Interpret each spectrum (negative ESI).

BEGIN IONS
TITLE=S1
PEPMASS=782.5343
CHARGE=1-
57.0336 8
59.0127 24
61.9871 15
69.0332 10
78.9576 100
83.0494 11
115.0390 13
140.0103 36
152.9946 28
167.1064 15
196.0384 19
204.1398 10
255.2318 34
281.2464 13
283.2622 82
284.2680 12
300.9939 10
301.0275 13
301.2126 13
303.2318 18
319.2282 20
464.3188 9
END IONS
Ion formula probably C43H77NO9P-. Estimated probability 0.81.
Fragment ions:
  57.0336 C3H5O-
  59.0127 C2H3O2-
  69.0332 C4H5O-
  78.9576 O3P-
  83.0494 C5H7O-
  115.0390 C5H7O3-
  140.0103 C2H7NO4P-
  167.1064 C10H15O2-
  255.2318 C16H31O2-
  281.2464 C18H33O2-
  283.2622 C18H35O2-
  303.2318 C20H31O2-
  319.2282 C23H29N-•

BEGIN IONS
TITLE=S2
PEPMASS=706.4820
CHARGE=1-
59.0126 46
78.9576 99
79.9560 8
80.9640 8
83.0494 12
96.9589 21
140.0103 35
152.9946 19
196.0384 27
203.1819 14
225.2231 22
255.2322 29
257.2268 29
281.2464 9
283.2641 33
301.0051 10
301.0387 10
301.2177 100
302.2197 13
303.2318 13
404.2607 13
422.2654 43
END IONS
Ion formula probably C40H69NO7P-. Estimated probability 0.55.
Fragment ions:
  59.0126 C2H3O2-
  78.9576 O3P-
  83.0494 C5H7O-
  140.0103 C2H7NO4P-
  255.2322 C16H31O2-
  257.2268 C19H29-
  281.2464 C18H33O2-
  303.2318 C20H31O2-
  422.2654 C20H41NO6P-

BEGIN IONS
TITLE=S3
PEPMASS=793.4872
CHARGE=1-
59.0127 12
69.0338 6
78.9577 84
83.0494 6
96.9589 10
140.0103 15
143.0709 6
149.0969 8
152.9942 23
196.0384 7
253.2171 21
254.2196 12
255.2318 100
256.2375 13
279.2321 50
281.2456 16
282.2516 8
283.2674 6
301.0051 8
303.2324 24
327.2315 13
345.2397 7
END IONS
Ion formula probably C40H74O13P-. Estimated probability 0.56.
Fragment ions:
  59.0127 C2H3O2-
  69.0338 C4H5O-
  78.9577 O3P-
  83.0494 C5H7O-
  140.0103 C6H4O4-•
  143.0709 C7H11O3-
  149.0969 C10H13O-
  255.2318 C16H31O2-
  279.2321 C18H31O2-
  281.2456 C18H33O2-
  327.2315 C22H31O2-
  345.2397 C22H33O3-

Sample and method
Study organism: Rattus norvegicus
Mass spectrometer: Thermo Q Exactive HF-X Orbitrap
Run details: method: negative ion mode, reversed phase HSS T3; material: Rat H9C2 cell line; chromatography: Reversed phase; ACQUITY UPLC HSS T3 (100 x 2.1mm,1.8um)
Dataset: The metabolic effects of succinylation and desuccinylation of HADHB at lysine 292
